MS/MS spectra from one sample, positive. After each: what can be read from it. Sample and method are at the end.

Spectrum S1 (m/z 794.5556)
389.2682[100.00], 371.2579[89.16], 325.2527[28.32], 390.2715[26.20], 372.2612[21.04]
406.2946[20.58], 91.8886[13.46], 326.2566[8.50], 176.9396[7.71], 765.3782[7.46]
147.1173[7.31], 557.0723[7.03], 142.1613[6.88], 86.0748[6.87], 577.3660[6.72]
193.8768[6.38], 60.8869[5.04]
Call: Likely formula C24H36O4 ([2M+NH4]+, ion C48H76NO8+). Likely class: Steroids and steroid derivatives. Another ion of the same compound would help confirm this. Retention 4.8 min.
Assigned peaks: 406.2946 = C24H40NO4+ | 389.2682 = C24H37O4+ | 371.2579 = C24H35O3+ | 325.2527 = C23H33O+ | 147.1173 = C11H15+

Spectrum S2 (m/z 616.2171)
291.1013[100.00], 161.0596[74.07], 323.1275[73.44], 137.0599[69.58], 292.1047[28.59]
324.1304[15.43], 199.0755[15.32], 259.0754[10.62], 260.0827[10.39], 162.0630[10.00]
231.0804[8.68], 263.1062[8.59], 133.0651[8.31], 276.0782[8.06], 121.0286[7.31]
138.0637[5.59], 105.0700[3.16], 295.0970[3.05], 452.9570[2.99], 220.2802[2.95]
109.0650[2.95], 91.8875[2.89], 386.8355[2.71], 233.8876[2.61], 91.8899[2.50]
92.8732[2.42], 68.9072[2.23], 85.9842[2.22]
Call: Likely Quiquesetinerviusin a, COc1cc(C2Oc3c(OC)cc(C=CCOC(=O)c4ccc(O)cc4)cc3C2COC(=O)c2ccc(O)cc2)ccc1O (C34H30O10, [M+NH4]+). Retention 4.8 min.
Assigned peaks: 323.1275 = C20H19O4+ | 291.1013 = C19H15O3+ | 263.1062 = C18H15O2+ | 260.0827 = C18H12O2+• | 259.0754 = C18H11O2+ | 231.0804 = C17H11O+ | 199.0755 = C13H11O2+ | 161.0596 = C10H9O2+ | 137.0599 = C8H9O2+ | 133.0651 = C9H9O+ | 121.0286 = C7H5O2+
Possible structures for C34H30O10 [M+NH4]+ (probability): Quiquesetinerviusin a, COc1cc(C2Oc3c(OC)cc(C=CCOC(=O)c4ccc(O)cc4)cc3C2COC(=O)c2ccc(O)cc2)ccc1O, p=0.75 | other, p=0.25

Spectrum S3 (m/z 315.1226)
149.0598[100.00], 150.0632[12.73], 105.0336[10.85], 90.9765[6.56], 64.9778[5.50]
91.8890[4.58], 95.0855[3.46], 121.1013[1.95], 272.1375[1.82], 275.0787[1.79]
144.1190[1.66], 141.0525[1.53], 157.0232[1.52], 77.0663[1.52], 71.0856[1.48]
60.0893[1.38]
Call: Likely formula C18H18O5 ([M+H]+, ion C18H19O5+). A better scan would help confirm this. Retention 5.3 min.
Assigned peaks: 149.0598 = C9H9O2+ (loss of C9H10O3) | 105.0336 = C7H5O+
Possible structures for C18H18O5 [M+H]+ (probability): Diethylene glycol dibenzoate, O=C(OCCOCCOC(=O)c1ccccc1)c1ccccc1, p=0.23 | other, p=0.77

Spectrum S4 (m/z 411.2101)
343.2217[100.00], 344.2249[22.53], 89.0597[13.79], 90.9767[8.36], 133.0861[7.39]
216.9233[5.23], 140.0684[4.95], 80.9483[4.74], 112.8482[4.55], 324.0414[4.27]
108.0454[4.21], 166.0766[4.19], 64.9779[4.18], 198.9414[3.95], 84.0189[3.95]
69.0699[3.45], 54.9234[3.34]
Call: Low-mass fragments fit 133.0861 C6H13O3+, 89.0597 C4H9O2+. Retention 5.7 min.

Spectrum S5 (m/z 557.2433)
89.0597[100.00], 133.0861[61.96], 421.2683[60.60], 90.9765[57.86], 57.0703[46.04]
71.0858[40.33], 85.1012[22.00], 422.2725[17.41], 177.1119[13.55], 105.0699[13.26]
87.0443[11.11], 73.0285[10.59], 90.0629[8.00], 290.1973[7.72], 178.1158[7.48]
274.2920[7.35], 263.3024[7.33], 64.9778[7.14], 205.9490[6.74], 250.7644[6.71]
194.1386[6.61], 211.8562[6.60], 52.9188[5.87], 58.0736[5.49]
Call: Low-mass fragments fit 133.0861 C6H13O3+, 105.0699 C8H9+, 89.0597 C4H9O2+, 87.0443 C4H7O2+, 85.1012 C6H13+, 73.0285 C3H5O2+, 71.0858 C5H11+, 57.0703 C4H9+. Possible markers: 133.0861 (polyethylene glycol unit), 89.0597 (polyethylene glycol unit). Retention 5.8 min.

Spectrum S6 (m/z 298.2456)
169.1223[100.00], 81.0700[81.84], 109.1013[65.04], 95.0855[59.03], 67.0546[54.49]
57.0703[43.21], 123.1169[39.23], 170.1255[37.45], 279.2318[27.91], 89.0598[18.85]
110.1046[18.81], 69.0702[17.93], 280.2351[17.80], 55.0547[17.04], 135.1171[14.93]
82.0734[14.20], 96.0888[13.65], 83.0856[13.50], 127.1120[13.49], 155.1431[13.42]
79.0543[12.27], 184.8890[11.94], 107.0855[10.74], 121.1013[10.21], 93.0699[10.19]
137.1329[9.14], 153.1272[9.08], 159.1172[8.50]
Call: The ion is C18H33O3+. The selected precursor is its M+1 isotope peak. Retention 5.8 min.

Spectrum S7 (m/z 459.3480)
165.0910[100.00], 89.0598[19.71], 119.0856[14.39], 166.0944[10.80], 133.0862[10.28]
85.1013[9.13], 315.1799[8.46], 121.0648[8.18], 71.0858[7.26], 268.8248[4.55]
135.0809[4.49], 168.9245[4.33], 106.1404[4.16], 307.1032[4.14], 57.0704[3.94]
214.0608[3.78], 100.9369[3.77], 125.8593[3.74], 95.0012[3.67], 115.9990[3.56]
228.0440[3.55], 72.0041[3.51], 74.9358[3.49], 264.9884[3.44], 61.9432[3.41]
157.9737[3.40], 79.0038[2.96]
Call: Likely formula C29H46O4 ([M+H]+, ion C29H47O4+). Likely class: Prenol lipids. Retention 5.9 min.
Assigned peaks: 165.0910 = C10H13O2+ | 135.0809 = C9H11O+ | 121.0648 = C8H9O+ | 119.0856 = C9H11+ | 85.1013 = C6H13+ | 71.0858 = C5H11+

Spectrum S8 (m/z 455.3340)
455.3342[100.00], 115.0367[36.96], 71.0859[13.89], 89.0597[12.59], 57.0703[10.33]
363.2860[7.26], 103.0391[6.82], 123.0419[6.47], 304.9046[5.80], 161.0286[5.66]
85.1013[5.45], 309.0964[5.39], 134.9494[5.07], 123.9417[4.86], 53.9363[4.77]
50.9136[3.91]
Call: Likely formula C24H48O6 ([M+Na]+, ion C24H48NaO6+). A better scan would help confirm this. Retention 6.0 min.
Assigned peaks: 455.3342 = C24H48NaO6+ (precursor) | 363.2860 = C21H40NaO3+ (loss of C3H8O3) | 123.0419 = C5H8NaO2+ | 115.0367 = C3H8NaO3+ | 103.0391 = C4H7O3+ | 85.1013 = C6H13+ | 71.0859 = C5H11+ | 57.0703 = C4H9+

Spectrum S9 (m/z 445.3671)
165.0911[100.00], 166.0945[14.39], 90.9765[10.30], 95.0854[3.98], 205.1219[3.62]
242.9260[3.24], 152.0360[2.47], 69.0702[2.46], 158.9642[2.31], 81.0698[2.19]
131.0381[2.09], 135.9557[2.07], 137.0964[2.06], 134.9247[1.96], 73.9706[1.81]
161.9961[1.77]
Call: Ion formula probably C29H49O3+. Another ion of the same compound would help confirm this. Retention 6.1 min.
Assigned peaks: 165.0911 = C10H13O2+

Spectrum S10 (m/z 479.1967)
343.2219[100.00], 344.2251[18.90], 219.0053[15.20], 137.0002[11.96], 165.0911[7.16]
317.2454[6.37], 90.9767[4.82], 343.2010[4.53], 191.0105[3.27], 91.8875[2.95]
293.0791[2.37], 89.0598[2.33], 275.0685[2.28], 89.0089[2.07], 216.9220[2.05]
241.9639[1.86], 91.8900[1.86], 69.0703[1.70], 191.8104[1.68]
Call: No confident match or formula. Retention 6.1 min.

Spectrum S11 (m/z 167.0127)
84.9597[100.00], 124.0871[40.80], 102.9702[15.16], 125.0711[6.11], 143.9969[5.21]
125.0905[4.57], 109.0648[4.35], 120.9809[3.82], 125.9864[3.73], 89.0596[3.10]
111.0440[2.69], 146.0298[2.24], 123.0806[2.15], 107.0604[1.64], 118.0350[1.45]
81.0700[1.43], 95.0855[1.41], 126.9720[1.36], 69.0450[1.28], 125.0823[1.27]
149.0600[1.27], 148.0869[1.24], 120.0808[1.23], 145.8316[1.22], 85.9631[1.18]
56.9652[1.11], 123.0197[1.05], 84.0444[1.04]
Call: Likely calcium adduct ion: CaC5H7N2O2+. Retention 6.2 min.

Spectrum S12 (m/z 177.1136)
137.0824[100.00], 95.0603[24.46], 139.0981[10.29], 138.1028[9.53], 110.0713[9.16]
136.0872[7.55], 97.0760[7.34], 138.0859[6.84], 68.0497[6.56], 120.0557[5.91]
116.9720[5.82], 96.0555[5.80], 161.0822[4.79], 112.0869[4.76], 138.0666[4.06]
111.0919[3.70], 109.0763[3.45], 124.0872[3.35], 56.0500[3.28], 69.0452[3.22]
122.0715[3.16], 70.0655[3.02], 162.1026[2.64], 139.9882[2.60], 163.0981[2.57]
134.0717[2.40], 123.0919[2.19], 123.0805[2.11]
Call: Likely formula C9H12N4 ([M+H]+, ion C9H13N4+). A better scan would help confirm this. Retention 7.3 min.
Assigned peaks: 161.0822 = C8H9N4+ (loss of CH4) | 139.0981 = C6H11N4+ (loss of C3H2) | 138.1028 = C7H12N3+ (loss of C2HN) | 137.0824 = C6H9N4+ (loss of C3H4) | 136.0872 = C7H10N3+ (loss of C2H3N) | 120.0557 = C6H6N3+ (loss of C3H7N) | 112.0869 = C5H10N3+ (loss of C4H3N) | 110.0713 = C5H8N3+ (loss of C4H5N) | 97.0760 = C5H9N2+ (loss of C4H4N2) | 96.0555 = C4H6N3+ (loss of C5H7N) | 95.0603 = C5H7N2+ (loss of C4H6N2) | 68.0497 = C4H6N+ (loss of C5H7N3)

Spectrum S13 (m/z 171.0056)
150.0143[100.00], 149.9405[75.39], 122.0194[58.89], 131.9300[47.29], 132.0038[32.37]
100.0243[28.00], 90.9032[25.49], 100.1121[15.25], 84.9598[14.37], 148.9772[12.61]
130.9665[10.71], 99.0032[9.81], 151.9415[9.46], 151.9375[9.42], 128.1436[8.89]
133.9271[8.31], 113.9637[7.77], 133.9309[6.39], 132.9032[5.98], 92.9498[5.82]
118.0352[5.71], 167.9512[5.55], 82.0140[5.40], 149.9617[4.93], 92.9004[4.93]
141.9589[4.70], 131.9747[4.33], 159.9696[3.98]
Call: Reads as inorganic or metal-containing ion. A better scan would help confirm this. Retention 8.4 min.

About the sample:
Source: Homo sapiens
Instrument: Q Exactive
Clinical group: schizophrenia
Method: positive mode, Q Exactive
Material: stool
Dataset: Schizophrenia and aging study
Keywords: Metabolomics, Stool, LC/MS
